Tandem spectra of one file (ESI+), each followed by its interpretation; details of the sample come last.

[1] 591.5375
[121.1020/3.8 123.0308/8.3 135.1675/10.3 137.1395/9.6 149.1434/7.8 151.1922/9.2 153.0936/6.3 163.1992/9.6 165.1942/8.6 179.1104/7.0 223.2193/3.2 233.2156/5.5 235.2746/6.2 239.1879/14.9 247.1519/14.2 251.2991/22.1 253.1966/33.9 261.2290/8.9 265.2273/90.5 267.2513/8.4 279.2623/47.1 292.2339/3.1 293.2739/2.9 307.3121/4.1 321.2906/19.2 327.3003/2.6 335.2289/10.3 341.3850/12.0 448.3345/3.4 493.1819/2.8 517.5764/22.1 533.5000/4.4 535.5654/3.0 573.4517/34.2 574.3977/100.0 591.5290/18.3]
Best ion formula, uncertain: C38H71O4+. A better scan would help confirm this. Some main peaks are unassigned, so the spectrum may be mixed. It comes off at 17.9 min.

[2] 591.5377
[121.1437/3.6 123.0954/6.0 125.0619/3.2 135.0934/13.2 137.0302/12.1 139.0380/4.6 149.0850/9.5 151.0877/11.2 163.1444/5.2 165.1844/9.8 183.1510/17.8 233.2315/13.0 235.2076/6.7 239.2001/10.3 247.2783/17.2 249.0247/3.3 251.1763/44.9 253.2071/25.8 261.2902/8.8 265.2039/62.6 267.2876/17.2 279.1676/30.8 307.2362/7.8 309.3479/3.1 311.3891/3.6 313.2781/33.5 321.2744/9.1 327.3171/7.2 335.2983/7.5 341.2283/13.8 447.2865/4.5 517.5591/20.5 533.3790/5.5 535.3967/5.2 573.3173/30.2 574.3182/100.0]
Best ion formula, uncertain: C38H71O4+. A better scan would help confirm this. Some main peaks are unassigned, so the spectrum may be mixed. It comes off at 18.0 min.

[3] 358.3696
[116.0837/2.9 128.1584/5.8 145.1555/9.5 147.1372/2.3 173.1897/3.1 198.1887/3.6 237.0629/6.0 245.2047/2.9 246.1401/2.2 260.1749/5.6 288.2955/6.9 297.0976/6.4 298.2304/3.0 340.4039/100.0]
Best ion formula, uncertain: C22H48NO2+. It comes off at 18.0 min.

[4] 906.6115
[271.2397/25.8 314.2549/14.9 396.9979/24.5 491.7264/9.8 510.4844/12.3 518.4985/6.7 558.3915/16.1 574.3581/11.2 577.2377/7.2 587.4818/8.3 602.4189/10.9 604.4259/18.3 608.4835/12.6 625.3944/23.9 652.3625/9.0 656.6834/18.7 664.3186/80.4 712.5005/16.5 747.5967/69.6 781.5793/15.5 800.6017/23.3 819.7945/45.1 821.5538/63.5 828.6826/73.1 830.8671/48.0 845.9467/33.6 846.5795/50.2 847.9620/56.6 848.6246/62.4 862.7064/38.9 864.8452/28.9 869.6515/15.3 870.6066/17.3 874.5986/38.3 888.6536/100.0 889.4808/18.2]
Best ion formula, uncertain: C47H89NO13P+. It comes off at 18.1 min.

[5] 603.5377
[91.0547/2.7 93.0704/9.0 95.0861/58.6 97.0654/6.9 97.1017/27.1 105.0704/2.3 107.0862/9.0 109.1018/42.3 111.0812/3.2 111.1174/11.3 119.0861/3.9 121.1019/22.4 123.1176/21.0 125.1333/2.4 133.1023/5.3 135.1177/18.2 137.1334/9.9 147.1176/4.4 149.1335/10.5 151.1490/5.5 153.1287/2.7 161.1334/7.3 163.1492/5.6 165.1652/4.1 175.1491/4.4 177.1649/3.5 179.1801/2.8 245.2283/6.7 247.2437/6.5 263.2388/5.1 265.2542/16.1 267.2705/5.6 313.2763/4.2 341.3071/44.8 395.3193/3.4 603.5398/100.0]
Likely formula C39H72O5 ([M+H-H2O]+, ion C39H71O4+). It comes off at 17.9 min.
Assigned peaks: m/z 91.0547 C7H7+; m/z 93.0704 C7H9+; m/z 95.0861 C7H11+; m/z 97.0654 C6H9O+; m/z 97.1017 C7H13+; m/z 107.0862 C8H11+; m/z 109.1018 C8H13+; m/z 111.0812 C7H11O+; m/z 111.1174 C8H15+; m/z 119.0861 C9H11+; m/z 121.1019 C9H13+; m/z 123.1176 C9H15+; m/z 125.1333 C9H17+; m/z 133.1023 C10H13+; m/z 135.1177 C10H15+; m/z 137.1334 C10H17+; m/z 147.1176 C11H15+; m/z 149.1335 C11H17+; m/z 151.1490 C11H19+; m/z 153.1287 C10H17O+; m/z 161.1334 C12H17+; m/z 163.1492 C12H19+; m/z 165.1652 C12H21+; m/z 175.1491 C13H19+; m/z 177.1649 C13H21+; m/z 179.1801 C13H23+; m/z 245.2283 C18H29+; m/z 247.2437 C18H31+; m/z 263.2388 C18H31O+; m/z 265.2542 C18H33O+; m/z 267.2705 C18H35O+; m/z 313.2763 C19H37O3+; m/z 341.3071 C21H41O3+; m/z 395.3193 C24H43O4+; m/z 603.5398 C39H71O4+ precursor

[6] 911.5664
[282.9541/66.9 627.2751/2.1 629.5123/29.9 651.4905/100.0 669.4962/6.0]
Likely formula C47H85O13P ([M+Na]+, ion C47H85NaO13P+). A better scan would help confirm this. It comes off at 18.0 min.
Assigned peaks: m/z 651.4905 C40H69NaO3P+

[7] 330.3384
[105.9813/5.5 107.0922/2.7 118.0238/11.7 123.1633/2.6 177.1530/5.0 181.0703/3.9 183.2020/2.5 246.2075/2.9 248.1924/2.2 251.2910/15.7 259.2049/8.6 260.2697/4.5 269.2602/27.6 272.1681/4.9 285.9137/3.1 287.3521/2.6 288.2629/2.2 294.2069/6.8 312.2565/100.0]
Best ion formula, uncertain: C20H44NO2+. Some main peaks are unassigned, so the spectrum may be mixed. It comes off at 17.9 min.

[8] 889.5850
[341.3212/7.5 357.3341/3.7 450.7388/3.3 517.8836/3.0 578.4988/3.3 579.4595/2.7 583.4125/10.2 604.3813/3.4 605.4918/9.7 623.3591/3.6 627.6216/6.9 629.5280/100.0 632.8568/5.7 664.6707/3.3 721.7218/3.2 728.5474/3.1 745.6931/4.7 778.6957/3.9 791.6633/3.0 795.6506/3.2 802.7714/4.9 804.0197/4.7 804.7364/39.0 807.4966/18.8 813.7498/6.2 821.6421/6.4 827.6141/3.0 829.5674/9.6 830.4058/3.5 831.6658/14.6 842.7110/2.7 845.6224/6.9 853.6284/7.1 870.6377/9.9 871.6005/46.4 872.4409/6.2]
Best ion formula, uncertain: C47H86O13P+. A better scan would help confirm this. It comes off at 18.1 min.

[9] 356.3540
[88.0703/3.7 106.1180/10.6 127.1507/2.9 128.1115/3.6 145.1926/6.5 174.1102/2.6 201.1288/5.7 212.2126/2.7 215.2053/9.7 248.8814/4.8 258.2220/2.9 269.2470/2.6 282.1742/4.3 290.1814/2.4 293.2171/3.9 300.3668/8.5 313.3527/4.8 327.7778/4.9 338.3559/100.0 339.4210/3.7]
The ion is C22H46NO2+. Some main peaks are unassigned, so the spectrum may be mixed. It comes off at 18.2 min.

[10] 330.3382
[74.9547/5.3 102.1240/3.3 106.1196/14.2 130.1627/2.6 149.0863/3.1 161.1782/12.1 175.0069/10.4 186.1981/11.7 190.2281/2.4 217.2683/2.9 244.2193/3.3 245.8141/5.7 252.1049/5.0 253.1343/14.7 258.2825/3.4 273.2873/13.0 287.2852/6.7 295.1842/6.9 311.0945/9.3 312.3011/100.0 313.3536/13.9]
Best ion formula, uncertain: C20H44NO2+. It comes off at 17.7 min.

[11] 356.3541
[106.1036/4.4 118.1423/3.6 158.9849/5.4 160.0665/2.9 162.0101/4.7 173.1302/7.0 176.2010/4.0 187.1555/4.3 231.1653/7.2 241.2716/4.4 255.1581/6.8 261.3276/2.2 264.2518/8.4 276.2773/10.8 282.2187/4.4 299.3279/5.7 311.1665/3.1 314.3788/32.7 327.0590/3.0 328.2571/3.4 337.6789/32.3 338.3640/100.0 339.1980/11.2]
Best ion formula, uncertain: C22H46NO2+. Some main peaks are unassigned, so the spectrum may be mixed. It comes off at 18.0 min.

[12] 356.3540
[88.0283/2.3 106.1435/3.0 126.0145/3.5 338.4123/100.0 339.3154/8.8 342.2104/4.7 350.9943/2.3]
Best ion formula, uncertain: C22H46NO2+. Some main peaks are unassigned, so the spectrum may be mixed. It comes off at 17.9 min.

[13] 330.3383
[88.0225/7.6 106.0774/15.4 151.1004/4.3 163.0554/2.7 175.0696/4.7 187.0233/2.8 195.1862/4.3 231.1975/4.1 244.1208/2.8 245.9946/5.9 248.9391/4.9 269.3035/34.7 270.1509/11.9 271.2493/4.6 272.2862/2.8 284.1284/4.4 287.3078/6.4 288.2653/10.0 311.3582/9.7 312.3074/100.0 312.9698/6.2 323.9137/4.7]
Best ion formula, uncertain: C20H44NO2+. Some main peaks are unassigned, so the spectrum may be mixed. It comes off at 18.1 min.

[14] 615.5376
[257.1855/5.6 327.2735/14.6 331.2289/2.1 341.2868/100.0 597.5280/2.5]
Best ion formula, uncertain: C40H71O4+. It comes off at 17.7 min.
Assigned peaks: m/z 341.2868 C24H37O+

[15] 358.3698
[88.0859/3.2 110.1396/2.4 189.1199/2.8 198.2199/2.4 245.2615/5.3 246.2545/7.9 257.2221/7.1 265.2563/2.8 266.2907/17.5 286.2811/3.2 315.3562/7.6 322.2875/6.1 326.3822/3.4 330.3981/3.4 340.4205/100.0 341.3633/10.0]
Best ion formula, uncertain: C22H48NO2+. It comes off at 18.1 min.

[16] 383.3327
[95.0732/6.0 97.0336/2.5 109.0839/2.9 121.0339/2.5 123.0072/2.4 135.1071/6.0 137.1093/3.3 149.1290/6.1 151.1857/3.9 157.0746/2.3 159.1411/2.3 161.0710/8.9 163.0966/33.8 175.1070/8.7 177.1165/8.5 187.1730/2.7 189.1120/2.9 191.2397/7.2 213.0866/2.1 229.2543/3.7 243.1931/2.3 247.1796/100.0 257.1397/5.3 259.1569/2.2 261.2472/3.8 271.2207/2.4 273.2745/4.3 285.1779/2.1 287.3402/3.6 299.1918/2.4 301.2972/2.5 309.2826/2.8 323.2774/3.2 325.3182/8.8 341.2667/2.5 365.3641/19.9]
The ion is C27H43O+. A better scan would help confirm this. Some main peaks are unassigned, so the spectrum may be mixed. It comes off at 17.8 min.

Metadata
Organism or sample type: Homo sapiens
Instrument: LTQ Orbitrap Velos
Preparation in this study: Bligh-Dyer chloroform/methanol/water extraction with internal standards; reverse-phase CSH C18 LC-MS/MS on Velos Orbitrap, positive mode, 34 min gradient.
Sample: treatment: viral protein NSP9 plasmid; strain: HEK293T; material: cells; time: 48 h
Title: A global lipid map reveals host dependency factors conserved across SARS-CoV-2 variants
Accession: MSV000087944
